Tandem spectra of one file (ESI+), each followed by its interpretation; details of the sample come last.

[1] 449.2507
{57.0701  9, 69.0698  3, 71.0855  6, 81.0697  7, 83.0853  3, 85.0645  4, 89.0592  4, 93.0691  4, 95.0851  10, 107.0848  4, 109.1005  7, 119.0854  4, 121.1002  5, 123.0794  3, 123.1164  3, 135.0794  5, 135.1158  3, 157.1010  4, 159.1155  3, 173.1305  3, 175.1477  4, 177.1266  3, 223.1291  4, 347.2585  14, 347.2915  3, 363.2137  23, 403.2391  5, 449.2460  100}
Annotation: Low-mass fragments fit 157.1010 C12H13+, 123.1164 C9H15+, 119.0854 C9H11+, 95.0851 C7H11+, 89.0592 C4H9O2+, 85.0645 C5H9O+, 83.0853 C6H11+, 81.0697 C6H9+, 71.0855 C5H11+, 69.0698 C5H9+, 57.0701 C4H9+. Formula candidates: C23H38NaO7+ 0.22. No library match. It comes off at 456 s.

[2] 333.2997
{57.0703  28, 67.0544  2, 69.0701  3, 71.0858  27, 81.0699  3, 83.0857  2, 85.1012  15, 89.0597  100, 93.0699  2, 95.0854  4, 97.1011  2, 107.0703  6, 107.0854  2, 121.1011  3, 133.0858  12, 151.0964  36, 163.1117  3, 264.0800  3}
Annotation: Tentatively 2-[2-(2-tridecoxyethoxy)ethoxy]ethanol, CCCCCCCCCCCCCOCCOCCOCCO or a related isomer (C19H40O4, [M+H]+). It comes off at 453 s.
Annotated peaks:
  m/z 57.0703 C4H9+
  m/z 71.0858 C5H11+
  m/z 85.1012 C6H13+
  m/z 107.0703 C4H11O3+
  m/z 151.0964 C6H15O4+
Ranked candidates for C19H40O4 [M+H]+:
  0.63 2-[2-(2-tridecoxyethoxy)ethoxy]ethanol, CCCCCCCCCCCCCOCCOCCOCCO
  0.04 2-[2-[2-(11-methyldodecoxy)ethoxy]ethoxy]ethanol, CC(C)CCCCCCCCCCOCCOCCOCCO
  0.33 not listed

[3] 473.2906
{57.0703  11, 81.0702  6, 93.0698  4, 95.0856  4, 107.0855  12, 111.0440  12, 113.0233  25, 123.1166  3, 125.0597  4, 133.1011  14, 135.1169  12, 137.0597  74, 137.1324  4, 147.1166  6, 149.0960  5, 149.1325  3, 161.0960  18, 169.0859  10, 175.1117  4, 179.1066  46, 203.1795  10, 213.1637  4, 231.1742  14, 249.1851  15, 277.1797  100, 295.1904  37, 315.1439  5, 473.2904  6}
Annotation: Ion formula probably C28H41O6+. This scan alone may not settle the call. It comes off at 458 s.
Annotated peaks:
  m/z 57.0703 C4H9+
  m/z 81.0702 C6H9+
  m/z 93.0698 C7H9+
  m/z 95.0856 C7H11+
  m/z 107.0855 C8H11+
  m/z 111.0440 C6H7O2+
  m/z 113.0233 C5H5O3+
  m/z 133.1011 C10H13+
  m/z 135.1169 C10H15+
  m/z 137.0597 C8H9O2+
  m/z 147.1166 C11H15+
  m/z 149.0960 C10H13O+
  m/z 161.0960 C11H13O+
  m/z 169.0859 C9H13O3+
  m/z 175.1117 C12H15O+
  m/z 179.1066 C11H15O2+
  m/z 203.1795 C15H23+
  m/z 213.1637 C16H21+
  m/z 231.1742 C16H23O+
  m/z 249.1851 C16H25O2+
  m/z 277.1797 C17H25O3+
  m/z 295.1904 C17H27O4+
  m/z 473.2904 precursor

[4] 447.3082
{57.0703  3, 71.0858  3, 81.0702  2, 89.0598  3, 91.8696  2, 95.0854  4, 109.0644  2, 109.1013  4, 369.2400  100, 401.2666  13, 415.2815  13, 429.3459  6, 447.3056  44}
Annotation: Ion formula probably C25H44NaO5+. It comes off at 461 s.
Annotated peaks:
  m/z 95.0854 C7H11+
  m/z 401.2666 C23H38NaO4+ loss of C2H6O
  m/z 415.2815 C24H40NaO4+ loss of CH4O
  m/z 447.3056 precursor

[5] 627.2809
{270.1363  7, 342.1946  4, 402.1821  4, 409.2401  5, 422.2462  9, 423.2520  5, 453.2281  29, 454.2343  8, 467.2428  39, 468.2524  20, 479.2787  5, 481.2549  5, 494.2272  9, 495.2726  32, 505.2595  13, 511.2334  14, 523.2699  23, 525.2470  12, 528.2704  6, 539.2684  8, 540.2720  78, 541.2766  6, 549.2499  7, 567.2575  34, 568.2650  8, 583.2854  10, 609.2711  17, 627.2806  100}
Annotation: Ion formula probably C35H39N4O7+. It comes off at 472 s.
Annotated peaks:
  m/z 423.2520 C27H35O4+
  m/z 468.2524 C31H34NO3+
  m/z 494.2272 C27H32N3O6+
  m/z 511.2334 C30H31N4O4+
  m/z 525.2470 C28H35N3O7+•
  m/z 549.2499 C33H33N4O4+ loss of C2H6O3
  m/z 609.2711 C35H37N4O6+ loss of H2O
  m/z 627.2806 precursor
Ranked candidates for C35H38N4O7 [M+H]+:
  0.11 CCC1c2cc3[nH]c4c(c3C)C(=O)C(O)(C(=O)OC)c4c3nc(cc4[nH]c(cc(n2)C1C)c(C(C)=O)c4C)C(C)C3CCC(=O)O
  0.89 not listed

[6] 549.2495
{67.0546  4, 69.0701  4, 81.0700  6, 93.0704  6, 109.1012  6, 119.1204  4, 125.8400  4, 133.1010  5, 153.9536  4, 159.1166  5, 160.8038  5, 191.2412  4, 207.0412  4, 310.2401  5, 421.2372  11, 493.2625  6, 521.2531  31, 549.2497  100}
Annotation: Ion formula probably C33H33N4O4+. This ion alone may not settle the call. It comes off at 463 s.
Annotated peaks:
  m/z 67.0546 C5H7+
  m/z 69.0701 C5H9+
  m/z 81.0700 C6H9+
  m/z 93.0704 C7H9+
  m/z 109.1012 C8H13+
  m/z 133.1010 C10H13+
  m/z 159.1166 C12H15+
  m/z 521.2531 C32H33N4O3+ loss of CO
  m/z 549.2497 precursor

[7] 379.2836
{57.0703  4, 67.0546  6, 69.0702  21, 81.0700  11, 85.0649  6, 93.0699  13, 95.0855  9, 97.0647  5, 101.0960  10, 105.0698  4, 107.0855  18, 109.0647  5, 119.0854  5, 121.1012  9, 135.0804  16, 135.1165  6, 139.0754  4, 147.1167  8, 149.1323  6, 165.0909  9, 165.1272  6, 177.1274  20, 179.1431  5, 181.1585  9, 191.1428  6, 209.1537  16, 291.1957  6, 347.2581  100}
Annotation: Likely formula C23H38O4 ([M+H]+, ion C23H39O4+). It comes off at 467 s.
Annotated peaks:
  m/z 57.0703 C4H9+
  m/z 67.0546 C5H7+
  m/z 69.0702 C5H9+
  m/z 81.0700 C6H9+
  m/z 85.0649 C5H9O+
  m/z 93.0699 C7H9+
  m/z 95.0855 C7H11+
  m/z 97.0647 C6H9O+
  m/z 101.0960 C6H13O+
  m/z 105.0698 C8H9+
  m/z 107.0855 C8H11+
  m/z 109.0647 C7H9O+
  m/z 119.0854 C9H11+
  m/z 135.0804 C9H11O+
  m/z 135.1165 C10H15+
  m/z 147.1167 C11H15+
  m/z 149.1323 C11H17+
  m/z 165.0909 C10H13O2+
  m/z 165.1272 C11H17O+
  m/z 177.1274 C12H17O+
  m/z 179.1431 C12H19O+
  m/z 181.1585 C12H21O+
  m/z 191.1428 C13H19O+
  m/z 209.1537 C13H21O2+
  m/z 291.1957 C18H27O3+ loss of C5H12O
  m/z 347.2581 C22H35O3+ loss of CH4O

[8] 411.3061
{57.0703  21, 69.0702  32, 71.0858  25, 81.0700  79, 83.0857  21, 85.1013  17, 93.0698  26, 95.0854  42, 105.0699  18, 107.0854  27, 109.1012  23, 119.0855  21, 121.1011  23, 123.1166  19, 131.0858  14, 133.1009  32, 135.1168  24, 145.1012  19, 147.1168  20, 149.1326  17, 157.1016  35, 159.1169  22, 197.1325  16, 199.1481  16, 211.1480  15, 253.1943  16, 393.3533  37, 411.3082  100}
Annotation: Low-mass fragments fit 159.1169 C12H15+, 157.1016 C12H13+, 149.1326 C11H17+, 147.1168 C11H15+, 145.1012 C11H13+, 135.1168 C10H15+, 133.1009 C10H13+, 131.0858 C10H11+, 123.1166 C9H15+, 119.0855 C9H11+, 109.1012 C8H13+, 107.0854 C8H11+, 105.0699 C8H9+, 95.0854 C7H11+, 93.0698 C7H9+, 85.1013 C6H13+, 83.0857 C6H11+, 81.0700 C6H9+, 71.0858 C5H11+, 69.0702 C5H9+, 57.0703 C4H9+. No confident formula. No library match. It comes off at 465 s.

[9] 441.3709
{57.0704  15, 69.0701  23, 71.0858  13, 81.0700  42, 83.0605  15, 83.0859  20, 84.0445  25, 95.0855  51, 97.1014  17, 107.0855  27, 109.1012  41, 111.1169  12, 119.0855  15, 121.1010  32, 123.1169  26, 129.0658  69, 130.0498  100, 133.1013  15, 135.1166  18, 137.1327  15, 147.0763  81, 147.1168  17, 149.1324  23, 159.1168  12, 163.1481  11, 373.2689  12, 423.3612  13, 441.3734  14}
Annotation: Ion formula probably C30H49O2+. This scan alone may not settle the call. It comes off at 457 s.
Annotated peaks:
  m/z 57.0704 C4H9+
  m/z 69.0701 C5H9+
  m/z 71.0858 C5H11+
  m/z 81.0700 C6H9+
  m/z 83.0859 C6H11+
  m/z 95.0855 C7H11+
  m/z 97.1014 C7H13+
  m/z 107.0855 C8H11+
  m/z 109.1012 C8H13+
  m/z 111.1169 C8H15+
  m/z 119.0855 C9H11+
  m/z 123.1169 C9H15+
  m/z 133.1013 C10H13+
  m/z 135.1166 C10H15+
  m/z 137.1327 C10H17+
  m/z 147.1168 C11H15+
  m/z 149.1324 C11H17+
  m/z 159.1168 C12H15+
  m/z 163.1481 C12H19+
  m/z 423.3612 C30H47O+ loss of H2O
  m/z 441.3734 precursor

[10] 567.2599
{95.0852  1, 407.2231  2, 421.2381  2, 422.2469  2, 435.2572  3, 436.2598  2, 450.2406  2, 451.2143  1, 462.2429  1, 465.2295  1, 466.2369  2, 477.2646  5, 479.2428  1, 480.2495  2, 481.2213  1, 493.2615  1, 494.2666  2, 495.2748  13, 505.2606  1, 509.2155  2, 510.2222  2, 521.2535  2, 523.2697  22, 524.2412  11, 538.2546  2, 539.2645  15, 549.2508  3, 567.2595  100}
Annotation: Likely formula C33H34N4O5 ([M+H]+, ion C33H35N4O5+). This scan alone may not settle the call. It comes off at 468 s.
Annotated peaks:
  m/z 407.2231 C27H27N4+
  m/z 422.2469 C30H32NO+
  m/z 462.2429 C32H32NO2+
  m/z 466.2369 C31H32NO3+
  m/z 477.2646 C31H33N4O+ loss of C2H2O4
  m/z 479.2428 C30H31N4O2+ loss of C3H4O3
  m/z 495.2748 C31H35N4O2+ loss of C2O3
  m/z 505.2606 C32H33N4O2+ loss of CH2O3
  m/z 521.2535 C32H33N4O3+ loss of CH2O2
  m/z 523.2697 C32H35N4O3+ loss of CO2
  m/z 524.2412 C31H32N4O4+•
  m/z 539.2645 C32H35N4O4+ loss of CO
  m/z 549.2508 C33H33N4O4+ loss of H2O
  m/z 567.2595 precursor
Ranked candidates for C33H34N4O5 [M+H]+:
  0.10 C=Cc1c2[nH]c(c1C)C=C1NC(=C3c4[nH]c(c(C)c4C(=O)C3C(=O)O)C=c3[nH]c(c(C)c3C)=C2)C(CCC(=O)O)C1C
  0.09 C=Cc1c2[nH]c(c1C)C=C1NC(=C3c4[nH]c(c(C)c4C(=O)C3C(=O)O)C=c3cc(C)c([nH]3)=C2)C(CCC(=O)OC)C1C
  0.07 C=Cc1c(C)c2[nH]c1=Cc1[nH]c(c(CC)c1C)CC1=C(C)c3c(O)oc(=O)c(c3=N1)=C1N=C(C=2)C(C)C1CCC(=O)O
  0.06 C=Cc1c2[nH]c(c1C)C=c1[nH]c(c(C)c1C=O)=Cc1[nH]c(c(CCC(=O)O)c1C)C=c1[nH]c(c(C)c1CCC(=O)O)=C2
  0.68 not listed

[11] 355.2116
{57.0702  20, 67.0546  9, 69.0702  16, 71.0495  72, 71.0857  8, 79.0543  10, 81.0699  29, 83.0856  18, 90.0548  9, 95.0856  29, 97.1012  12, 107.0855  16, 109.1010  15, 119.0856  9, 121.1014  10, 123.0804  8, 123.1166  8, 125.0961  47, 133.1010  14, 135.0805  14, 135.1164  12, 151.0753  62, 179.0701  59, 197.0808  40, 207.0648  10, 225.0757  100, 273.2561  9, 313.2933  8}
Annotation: Likely formula C19H30O6 ([M+H]+, ion C19H31O6+). It comes off at 462 s.
Annotated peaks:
  m/z 57.0702 C4H9+
  m/z 67.0546 C5H7+
  m/z 69.0702 C5H9+
  m/z 71.0495 C4H7O+
  m/z 71.0857 C5H11+
  m/z 79.0543 C6H7+
  m/z 81.0699 C6H9+
  m/z 83.0856 C6H11+
  m/z 95.0856 C7H11+
  m/z 97.1012 C7H13+
  m/z 107.0855 C8H11+
  m/z 109.1010 C8H13+
  m/z 119.0856 C9H11+
  m/z 123.0804 C8H11O+
  m/z 123.1166 C9H15+
  m/z 125.0961 C8H13O+
  m/z 133.1010 C10H13+
  m/z 135.0805 C9H11O+
  m/z 135.1164 C10H15+
  m/z 151.0753 C9H11O2+
  m/z 179.0701 C10H11O3+
  m/z 197.0808 C10H13O4+
  m/z 225.0757 C11H13O5+

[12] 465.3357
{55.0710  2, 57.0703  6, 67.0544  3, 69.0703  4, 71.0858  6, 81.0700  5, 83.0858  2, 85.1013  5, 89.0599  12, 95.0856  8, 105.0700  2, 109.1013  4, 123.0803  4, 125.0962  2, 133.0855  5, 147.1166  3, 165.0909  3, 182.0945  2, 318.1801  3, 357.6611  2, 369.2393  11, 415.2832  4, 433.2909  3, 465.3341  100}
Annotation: Ion formula probably C29H46NaO3+. This ion alone may not settle the call. It comes off at 466 s.
Annotated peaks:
  m/z 57.0703 C4H9+
  m/z 67.0544 C5H7+
  m/z 69.0703 C5H9+
  m/z 71.0858 C5H11+
  m/z 81.0700 C6H9+
  m/z 83.0858 C6H11+
  m/z 85.1013 C6H13+
  m/z 95.0856 C7H11+
  m/z 105.0700 C8H9+
  m/z 109.1013 C8H13+
  m/z 123.0803 C8H11O+
  m/z 125.0962 C8H13O+
  m/z 147.1166 C11H15+
  m/z 165.0909 C10H13O2+
  m/z 182.0945 C10H14O3+•
  m/z 369.2393 C22H34NaO3+ loss of C7H12
  m/z 465.3341 precursor

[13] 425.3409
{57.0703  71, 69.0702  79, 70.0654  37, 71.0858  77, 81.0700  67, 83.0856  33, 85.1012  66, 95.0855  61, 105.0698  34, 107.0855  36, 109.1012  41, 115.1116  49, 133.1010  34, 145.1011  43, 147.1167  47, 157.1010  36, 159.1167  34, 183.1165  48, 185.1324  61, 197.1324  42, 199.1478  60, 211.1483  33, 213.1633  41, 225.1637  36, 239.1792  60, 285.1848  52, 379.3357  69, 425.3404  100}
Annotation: Mass differences fit CH2O2 to 379.3357. Low-mass fragments fit 159.1167 C12H15+, 157.1010 C12H13+, 147.1167 C11H15+, 145.1011 C11H13+, 133.1010 C10H13+, 115.1116 C7H15O+, 109.1012 C8H13+, 107.0855 C8H11+, 105.0698 C8H9+, 95.0855 C7H11+, 85.1012 C6H13+, 83.0856 C6H11+, 81.0700 C6H9+, 71.0858 C5H11+, 70.0654 C4H8N+, 69.0702 C5H9+, 57.0703 C4H9+. No confident formula. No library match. It comes off at 469 s.

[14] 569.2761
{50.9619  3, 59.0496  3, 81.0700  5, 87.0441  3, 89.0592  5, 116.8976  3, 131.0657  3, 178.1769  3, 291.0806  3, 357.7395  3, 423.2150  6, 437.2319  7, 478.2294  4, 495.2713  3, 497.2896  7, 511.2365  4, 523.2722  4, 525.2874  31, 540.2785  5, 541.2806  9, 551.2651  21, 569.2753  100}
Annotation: Likely formula C33H36N4O5 ([M+H]+, ion C33H37N4O5+). It comes off at 462 s.
Annotated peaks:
  m/z 59.0496 C3H7O+
  m/z 81.0700 C6H9+
  m/z 87.0441 C4H7O2+
  m/z 423.2150 C24H29N3O4+•
  m/z 437.2319 C27H33O5+
  m/z 497.2896 C31H37N4O2+ loss of C2O3
  m/z 511.2365 C32H33NO5+•
  m/z 525.2874 C32H37N4O3+ loss of CO2
  m/z 541.2806 C32H37N4O4+ loss of CO
  m/z 551.2651 C33H35N4O4+ loss of H2O
  m/z 569.2753 precursor
Ranked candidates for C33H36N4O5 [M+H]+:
  0.14 C=CC1C2=Cc3[nH]c(c(CCC(=O)O)c3C)C=c3[nH]c(c(C)c3CCC(=O)O)=Cc3[nH]c(c(=CO)c3C)=CC(=C1C)N2
  0.10 C=Cc1c2[nH]c(c1C)C=C1NC(=C(C=O)c3[nH]c(c(C)c3C(=O)O)C=c3[nH]c(c(C)c3CC)=C2)C(CCC(=O)O)C1C
  0.09 COC(=O)CCC1C2=C3c4[nH]c(c(C)c4C(=O)C3C(=O)O)C=c3[nH]c(c(C)c3C)=Cc3[nH]c(c(C)c3C)C=C(N2)C1C
  0.06 C=Cc1c2[nH]c(c1C)C=C1NC(=Cc3[nH]c(c(C)c3C(=O)O)C=c3[nH]c(c(C)c3CC)=C2C=O)C(CCC(=O)O)C1C
  0.61 not listed

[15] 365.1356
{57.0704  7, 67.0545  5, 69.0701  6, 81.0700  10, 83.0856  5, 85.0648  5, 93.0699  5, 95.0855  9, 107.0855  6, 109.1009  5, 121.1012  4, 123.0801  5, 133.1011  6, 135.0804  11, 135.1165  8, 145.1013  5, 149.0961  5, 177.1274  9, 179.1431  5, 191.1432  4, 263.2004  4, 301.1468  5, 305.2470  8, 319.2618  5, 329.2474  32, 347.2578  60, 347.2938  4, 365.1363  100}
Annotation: Ion formula probably C20H22NaO5+. This scan alone may not settle the call. It comes off at 452 s.

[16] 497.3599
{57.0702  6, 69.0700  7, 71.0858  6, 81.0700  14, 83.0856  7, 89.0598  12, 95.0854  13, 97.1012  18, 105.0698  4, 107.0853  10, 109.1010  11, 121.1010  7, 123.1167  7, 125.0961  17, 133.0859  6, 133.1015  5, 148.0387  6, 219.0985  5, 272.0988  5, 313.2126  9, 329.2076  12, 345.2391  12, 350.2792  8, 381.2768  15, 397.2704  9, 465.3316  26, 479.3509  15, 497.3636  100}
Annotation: Low-mass fragments fit 148.0387 C8H6NO2+, 133.1015 C10H13+, 133.0859 C6H13O3+, 125.0961 C8H13O+, 123.1167 C9H15+, 109.1010 C8H13+, 107.0853 C8H11+, 105.0698 C8H9+, 97.1012 C7H13+, 95.0854 C7H11+, 89.0598 C4H9O2+, 83.0856 C6H11+, 81.0700 C6H9+, 71.0858 C5H11+, 69.0700 C5H9+, 57.0702 C4H9+. Formula candidates: C27H49N2O6+ 0.12. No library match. It comes off at 456 s.

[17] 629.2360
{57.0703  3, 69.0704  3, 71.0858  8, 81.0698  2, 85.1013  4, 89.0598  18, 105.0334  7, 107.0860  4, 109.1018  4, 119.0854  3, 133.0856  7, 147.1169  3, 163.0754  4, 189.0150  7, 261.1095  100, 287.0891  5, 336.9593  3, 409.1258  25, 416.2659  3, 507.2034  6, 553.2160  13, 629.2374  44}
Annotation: Likely formula C34H38O10 ([M+Na]+, ion C34H38NaO10+). It comes off at 454 s.
Annotated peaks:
  m/z 71.0858 C5H11+
  m/z 105.0334 C7H5O+
  m/z 107.0860 C8H11+
  m/z 163.0754 C10H11O2+
  m/z 189.0150 C8H6NaO4+
  m/z 261.1095 C13H18NaO4+
  m/z 287.0891 C14H16NaO5+
  m/z 409.1258 C21H22NaO7+
  m/z 629.2374 precursor

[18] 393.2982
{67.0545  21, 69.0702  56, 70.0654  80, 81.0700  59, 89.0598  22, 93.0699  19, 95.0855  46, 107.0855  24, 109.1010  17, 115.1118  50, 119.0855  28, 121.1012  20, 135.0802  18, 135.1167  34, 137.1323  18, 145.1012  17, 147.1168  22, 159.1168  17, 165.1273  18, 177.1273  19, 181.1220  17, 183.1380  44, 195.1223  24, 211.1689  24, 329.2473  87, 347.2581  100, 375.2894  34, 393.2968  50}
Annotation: Low-mass fragments fit 165.1273 C11H17O+, 159.1168 C12H15+, 147.1168 C11H15+, 145.1012 C11H13+, 137.1323 C10H17+, 135.1167 C10H15+, 135.0802 C9H11O+, 119.0855 C9H11+, 115.1118 C7H15O+, 109.1010 C8H13+, 107.0855 C8H11+, 95.0855 C7H11+, 93.0699 C7H9+, 89.0598 C4H9O2+, 81.0700 C6H9+, 70.0654 C4H8N+, 69.0702 C5H9+, 67.0545 C5H7+. No confident formula. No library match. It comes off at 451 s.

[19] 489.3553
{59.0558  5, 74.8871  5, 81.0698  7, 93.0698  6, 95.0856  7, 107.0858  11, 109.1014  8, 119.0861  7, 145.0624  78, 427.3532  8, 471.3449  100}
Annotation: Ion formula probably C28H50NaO5+. It comes off at 463 s.
Annotated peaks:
  m/z 81.0698 C6H9+
  m/z 93.0698 C7H9+
  m/z 95.0856 C7H11+
  m/z 107.0858 C8H11+
  m/z 109.1014 C8H13+
  m/z 119.0861 C9H11+
  m/z 145.0624 C8H10NaO+
  m/z 427.3532 C27H48NaO2+ loss of CH2O3
  m/z 471.3449 C28H48NaO4+ loss of H2O

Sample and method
Source given for the study: environmental samples
MS platform: Q Exactive
Preparation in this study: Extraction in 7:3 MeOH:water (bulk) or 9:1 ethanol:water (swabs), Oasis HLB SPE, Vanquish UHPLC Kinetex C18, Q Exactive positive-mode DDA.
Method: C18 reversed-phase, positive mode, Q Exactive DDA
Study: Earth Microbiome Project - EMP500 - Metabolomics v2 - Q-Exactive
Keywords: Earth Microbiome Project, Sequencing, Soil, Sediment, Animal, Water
